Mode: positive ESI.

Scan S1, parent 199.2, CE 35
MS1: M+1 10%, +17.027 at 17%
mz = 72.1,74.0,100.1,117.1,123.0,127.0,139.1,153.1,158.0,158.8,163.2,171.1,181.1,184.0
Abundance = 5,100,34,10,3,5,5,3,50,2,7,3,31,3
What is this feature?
Best ion formula, uncertain: C11H23N2O+. The call may need more than this one scan. Observed at 4.6 min.

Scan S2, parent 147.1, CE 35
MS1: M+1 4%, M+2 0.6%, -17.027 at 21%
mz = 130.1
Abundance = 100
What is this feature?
Best ion formula, uncertain: C5H11N2O3+. A better scan would help confirm this. Observed at 6.0 min.

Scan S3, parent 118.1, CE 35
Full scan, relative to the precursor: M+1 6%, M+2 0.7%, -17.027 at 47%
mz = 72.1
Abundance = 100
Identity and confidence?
Best ion formula, uncertain: C5H12NO2+. A better scan would help confirm this. Observed at 8.3 min.

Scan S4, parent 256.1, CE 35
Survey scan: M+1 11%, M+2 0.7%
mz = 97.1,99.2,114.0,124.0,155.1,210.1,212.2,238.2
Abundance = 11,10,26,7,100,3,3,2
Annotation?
Best ion formula, uncertain: C11H18N3O4+. The call may need more than this one scan. Observed at 10.7 min.

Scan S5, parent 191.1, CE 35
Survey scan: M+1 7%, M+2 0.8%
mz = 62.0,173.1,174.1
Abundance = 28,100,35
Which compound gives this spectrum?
Best ion formula, uncertain: C7H15N2O4+. The call may need more than this one scan. Observed at 6.4 min.

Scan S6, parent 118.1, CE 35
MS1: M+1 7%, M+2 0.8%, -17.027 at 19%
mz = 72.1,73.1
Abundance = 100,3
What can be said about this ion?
Best ion formula, uncertain: C5H12NO2+. A better scan would help confirm this. Observed at 9.0 min.

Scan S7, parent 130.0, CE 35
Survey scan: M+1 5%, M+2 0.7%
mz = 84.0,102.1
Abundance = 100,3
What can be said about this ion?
Best ion formula, uncertain: C5H8NO3+. A better scan would help confirm this. Observed at 11.3 min.

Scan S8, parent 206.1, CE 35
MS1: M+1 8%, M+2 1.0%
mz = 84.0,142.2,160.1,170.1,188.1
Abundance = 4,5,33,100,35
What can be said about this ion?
Best ion formula, uncertain: C8H16NO5+. The call may need more than this one scan. Observed at 6.9 min.

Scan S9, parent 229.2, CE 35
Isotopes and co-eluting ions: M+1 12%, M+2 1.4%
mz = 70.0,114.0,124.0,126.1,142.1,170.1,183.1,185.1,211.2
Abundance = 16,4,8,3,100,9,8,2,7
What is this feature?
Best ion formula, uncertain: C11H21N2O3+. The call may need more than this one scan. (p = 0.63). Observed at 12.1 min.
Chance of each structure for C11H20N2O3 [M+H]+: Tmap, CC(C(=O)N1CCCC1C(=O)[O-])[N+](C)(C)C, p=0.38 | something else, p=0.62

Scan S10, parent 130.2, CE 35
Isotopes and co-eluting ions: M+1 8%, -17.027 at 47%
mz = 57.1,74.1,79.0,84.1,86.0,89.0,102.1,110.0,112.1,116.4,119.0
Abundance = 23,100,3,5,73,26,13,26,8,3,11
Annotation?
Best ion formula, uncertain: C8H20N+. A better scan would help confirm this. Observed at 3.0 min.

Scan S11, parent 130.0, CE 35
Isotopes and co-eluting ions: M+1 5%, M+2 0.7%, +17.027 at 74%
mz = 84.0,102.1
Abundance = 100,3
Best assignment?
The ion is C5H8NO3+. A better scan would help confirm this. (p = 0.97). Observed at 6.1 min.

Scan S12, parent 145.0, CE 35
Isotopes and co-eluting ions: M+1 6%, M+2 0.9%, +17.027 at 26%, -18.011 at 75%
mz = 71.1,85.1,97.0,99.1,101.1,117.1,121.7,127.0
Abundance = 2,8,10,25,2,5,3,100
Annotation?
Best ion formula, uncertain: C6H9O4+. The call may need more than this one scan. Observed at 10.0 min.

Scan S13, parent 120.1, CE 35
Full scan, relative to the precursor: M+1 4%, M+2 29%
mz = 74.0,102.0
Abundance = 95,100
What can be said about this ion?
The ion is C4H10NO3+. A better scan would help confirm this. Observed at 6.0 min.

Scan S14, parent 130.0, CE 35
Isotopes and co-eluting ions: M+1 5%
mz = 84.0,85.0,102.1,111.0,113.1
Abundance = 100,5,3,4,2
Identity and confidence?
Best ion formula, uncertain: C5H8NO3+. A better scan would help confirm this. Observed at 9.2 min.

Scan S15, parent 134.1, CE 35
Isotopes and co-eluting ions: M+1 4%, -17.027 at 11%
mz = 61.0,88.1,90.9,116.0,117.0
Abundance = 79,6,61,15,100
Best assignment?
Best ion formula, uncertain: C3H8N3O3+. The call may need more than this one scan. Observed at 6.2 min.

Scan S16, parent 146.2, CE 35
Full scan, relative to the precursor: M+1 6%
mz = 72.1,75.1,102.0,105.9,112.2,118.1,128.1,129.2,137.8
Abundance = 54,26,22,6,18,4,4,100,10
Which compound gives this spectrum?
Best ion formula, uncertain: C7H20N3+. The call may need more than this one scan. Observed at 4.5 min.

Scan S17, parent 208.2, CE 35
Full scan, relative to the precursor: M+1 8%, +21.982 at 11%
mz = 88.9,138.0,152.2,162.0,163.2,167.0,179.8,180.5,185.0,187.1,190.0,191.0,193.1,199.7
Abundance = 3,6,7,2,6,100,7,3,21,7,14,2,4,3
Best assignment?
Best ion formula, uncertain: C10H26NO3+. The call may need more than this one scan. Observed at 3.6 min.

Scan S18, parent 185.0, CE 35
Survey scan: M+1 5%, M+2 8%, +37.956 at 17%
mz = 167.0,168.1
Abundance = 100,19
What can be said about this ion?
Best ion formula, uncertain: C5H10KN2O3+. This ion alone may not settle the call. Observed at 5.8 min.

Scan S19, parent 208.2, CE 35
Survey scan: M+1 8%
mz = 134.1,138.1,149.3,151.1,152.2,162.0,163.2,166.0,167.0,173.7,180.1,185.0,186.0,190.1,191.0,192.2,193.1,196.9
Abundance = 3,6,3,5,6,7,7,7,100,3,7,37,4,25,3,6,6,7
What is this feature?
Best ion formula, uncertain: C10H26NO3+. The call may need more than this one scan. Observed at 3.9 min.

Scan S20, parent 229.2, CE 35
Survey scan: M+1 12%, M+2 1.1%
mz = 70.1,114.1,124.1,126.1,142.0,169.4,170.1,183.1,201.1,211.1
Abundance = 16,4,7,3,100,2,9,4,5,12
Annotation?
Best ion formula, uncertain: C11H21N2O3+. The call may need more than this one scan. Observed at 11.4 min.

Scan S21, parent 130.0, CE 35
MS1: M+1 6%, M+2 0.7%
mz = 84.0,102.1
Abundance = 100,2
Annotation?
The ion is C5H8NO3+. A better scan would help confirm this. Observed at 9.0 min.

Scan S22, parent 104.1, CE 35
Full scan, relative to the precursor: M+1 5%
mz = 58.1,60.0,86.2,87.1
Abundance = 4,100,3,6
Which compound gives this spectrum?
Best ion formula, uncertain: C5H14NO+. The call may need more than this one scan. Observed at 6.0 min.

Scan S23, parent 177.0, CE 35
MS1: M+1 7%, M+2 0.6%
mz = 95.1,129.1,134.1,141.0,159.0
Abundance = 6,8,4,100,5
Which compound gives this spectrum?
Best ion formula, uncertain: C6H9O6+. The call may need more than this one scan. Observed at 6.9 min.

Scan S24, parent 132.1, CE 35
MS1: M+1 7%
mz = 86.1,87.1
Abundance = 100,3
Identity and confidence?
Best ion formula, uncertain: C6H14NO2+. A better scan would help confirm this. Observed at 11.6 min.

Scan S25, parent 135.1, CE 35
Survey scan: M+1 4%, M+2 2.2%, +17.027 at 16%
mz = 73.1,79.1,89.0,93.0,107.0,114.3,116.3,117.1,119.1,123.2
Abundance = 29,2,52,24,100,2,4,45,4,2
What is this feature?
Best ion formula, uncertain: C6H15O3+. The call may need more than this one scan. Observed at 4.0 min.

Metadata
Listed for the study as a whole: Physcomitrium patens, blank sample
Acquired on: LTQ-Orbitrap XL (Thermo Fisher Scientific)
Sample metadata: strain: Gransden; tissue: gametophore; treatment: control
Project: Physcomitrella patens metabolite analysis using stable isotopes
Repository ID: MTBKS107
